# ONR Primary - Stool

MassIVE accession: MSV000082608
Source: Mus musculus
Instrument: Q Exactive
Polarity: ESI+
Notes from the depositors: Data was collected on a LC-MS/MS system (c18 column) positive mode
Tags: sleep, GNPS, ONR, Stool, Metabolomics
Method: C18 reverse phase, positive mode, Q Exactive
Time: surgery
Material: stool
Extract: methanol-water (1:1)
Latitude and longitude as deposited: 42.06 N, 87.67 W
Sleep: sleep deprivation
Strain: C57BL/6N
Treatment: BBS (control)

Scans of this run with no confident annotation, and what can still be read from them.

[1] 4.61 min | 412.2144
412.2150 100 precursor
371.2100 44
348.1993 34 C20H30NO2S+ (CH2O2 + H2O lost)
394.2072 32
81.0704 29 C6H9+
119.0859 27 C9H11+
95.0860 25 C7H11+
109.1015 23 C8H13+
107.0858 23 C8H11+
145.1014 23 C11H13+
133.1016 21 C10H13+
121.1012 20 C9H13+
67.0547 18 C5H7+
93.0699 12 C7H9+
281.1367 12 C19H21S+ (C2H13NO5 lost)
121.0647 12 C8H9O+
161.1333 11 C12H17+
159.1175 11 C12H15+
Assignment: Best ion formula, uncertain: C21H34NO5S+.

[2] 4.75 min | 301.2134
301.2148 100 precursor
159.1171 28 C12H15+ (C6H15NaO2 lost)
81.0701 28 C6H9+
107.0852 13 C8H11+ (C10H19NaO2 lost)
133.1013 13 C10H13+ (C8H17NaO2 lost)
109.1013 10 C8H13+ (C10H17NaO2 lost)
95.0857 10 C7H11+
147.1171 10 C11H15+ (C7H15NaO2 lost)
105.0700 9 C8H9+ (C10H21NaO2 lost)
283.1714 9
121.1014 8 C9H13+ (C9H17NaO2 lost)
67.0548 8 C5H7+
131.0859 8 C10H11+ (C8H19NaO2 lost)
199.1488 8 C15H19+ (C3H11NaO2 lost)
185.1321 8
283.2025 7 C18H28NaO+ (H2O lost)
119.0855 7 C9H11+ (C9H19NaO2 lost)
241.1939 7
Assignment: Best ion formula, uncertain: C18H30NaO2+.
Structure candidates for C18H30O2 [M+Na]+, most likely first: CC12CCC3C(CCC4C(C)(C)CCCC43C)(CO1)O2 (6%) | CC(=O)C=CC1C(C)(O)CCC2C(C)(C)CCCC21C (4%) | none of these (90%)

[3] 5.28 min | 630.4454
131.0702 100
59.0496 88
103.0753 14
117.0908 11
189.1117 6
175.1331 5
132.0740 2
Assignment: Tentative formulas, best first: C32H66NNaO7P+ 0.62. If right, neutral C32H66NO7P, [M+Na]+. Assuming C32H66NNaO7P+: assigned ions: 189.1117 C9H17O4+, 175.1331 C9H19O3+, 131.0702 C6H11O3+, 117.0908 C6H13O2+, 103.0753 C5H11O2+, 59.0496 C3H7O+.

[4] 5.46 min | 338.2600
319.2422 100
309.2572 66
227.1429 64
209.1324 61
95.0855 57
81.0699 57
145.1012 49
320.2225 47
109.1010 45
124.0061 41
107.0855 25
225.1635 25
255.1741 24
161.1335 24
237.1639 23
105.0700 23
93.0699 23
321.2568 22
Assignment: Small ions: 145.1012 C11H13+, 109.1010 C8H13+, 107.0855 C8H11+, 105.0700 C8H9+, 95.0855 C7H11+, 93.0699 C7H9+, 81.0699 C6H9+.

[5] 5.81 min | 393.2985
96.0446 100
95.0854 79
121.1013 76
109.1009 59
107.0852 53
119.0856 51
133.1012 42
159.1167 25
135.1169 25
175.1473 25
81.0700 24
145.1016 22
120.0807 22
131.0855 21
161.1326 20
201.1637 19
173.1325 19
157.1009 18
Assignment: Small ions: 173.1325 C13H17+, 161.1326 C12H17+, 159.1167 C12H15+, 157.1009 C12H13+, 145.1016 C11H13+, 135.1169 C10H15+, 133.1012 C10H13+, 131.0855 C10H11+, 121.1013 C9H13+, 120.0807 C8H10N+, 119.0856 C9H11+, 109.1009 C8H13+, 107.0852 C8H11+, 96.0446 C5H6NO+, 95.0854 C7H11+, 81.0700 C6H9+. Possible markers: 120.0807 (phenylalanine immonium).

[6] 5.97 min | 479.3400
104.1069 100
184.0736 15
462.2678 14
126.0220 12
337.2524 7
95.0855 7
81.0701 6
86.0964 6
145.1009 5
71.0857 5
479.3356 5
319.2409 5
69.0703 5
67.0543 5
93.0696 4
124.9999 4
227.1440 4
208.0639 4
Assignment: Small ions: 145.1009 C11H13+, 104.1069 C5H14NO+, 95.0855 C7H11+, 86.0964 C5H12N+, 81.0701 C6H9+, 71.0857 C5H11+. Possible markers: 104.1069 (choline).

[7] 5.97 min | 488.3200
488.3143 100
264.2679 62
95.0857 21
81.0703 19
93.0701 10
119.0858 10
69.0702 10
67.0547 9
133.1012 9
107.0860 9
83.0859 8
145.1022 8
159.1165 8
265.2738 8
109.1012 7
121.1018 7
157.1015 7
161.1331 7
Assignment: Small ions: 161.1331 C12H17+, 159.1165 C12H15+, 157.1015 C12H13+, 133.1012 C10H13+, 121.1018 C9H13+, 119.0858 C9H11+, 109.1012 C8H13+, 107.0860 C8H11+, 95.0857 C7H11+, 93.0701 C7H9+, 83.0859 C6H11+, 81.0703 C6H9+, 69.0702 C5H9+, 67.0547 C5H7+. Tentative formulas, best first: C25H46NO8+ 0.38.

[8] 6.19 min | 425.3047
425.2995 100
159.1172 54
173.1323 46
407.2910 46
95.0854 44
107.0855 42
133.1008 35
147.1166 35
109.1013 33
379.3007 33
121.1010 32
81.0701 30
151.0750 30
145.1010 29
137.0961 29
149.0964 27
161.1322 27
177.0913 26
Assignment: Precursor loses CH2O2 to 379.3007. Small ions: 173.1323 C13H17+, 161.1322 C12H17+, 159.1172 C12H15+, 149.0964 C10H13O+, 147.1166 C11H15+, 145.1010 C11H13+, 137.0961 C9H13O+, 133.1008 C10H13+, 121.1010 C9H13+, 109.1013 C8H13+, 107.0855 C8H11+, 95.0854 C7H11+, 81.0701 C6H9+.

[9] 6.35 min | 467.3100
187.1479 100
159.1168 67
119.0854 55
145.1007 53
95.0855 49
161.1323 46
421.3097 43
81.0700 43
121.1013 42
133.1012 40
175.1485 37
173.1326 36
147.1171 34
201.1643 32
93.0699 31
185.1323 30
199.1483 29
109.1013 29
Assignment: Small ions: 173.1326 C13H17+, 161.1323 C12H17+, 159.1168 C12H15+, 147.1171 C11H15+, 145.1007 C11H13+, 133.1012 C10H13+, 121.1013 C9H13+, 119.0854 C9H11+, 109.1013 C8H13+, 95.0855 C7H11+, 93.0699 C7H9+, 81.0700 C6H9+. Tentative formulas, best first: C25H43N2O6+ 0.27.

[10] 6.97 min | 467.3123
467.3152 100 precursor
95.0858 6 C7H11+
81.0699 3 C6H9+
71.0861 3 C5H11+
151.1115 3 C10H15O+
92.9999 3
303.9112 3
65.9962 3
133.1012 3 C10H13+
60.0625 3
Assignment: Best ion formula, uncertain: C28H44NaO4+. This ion alone may not settle the call.
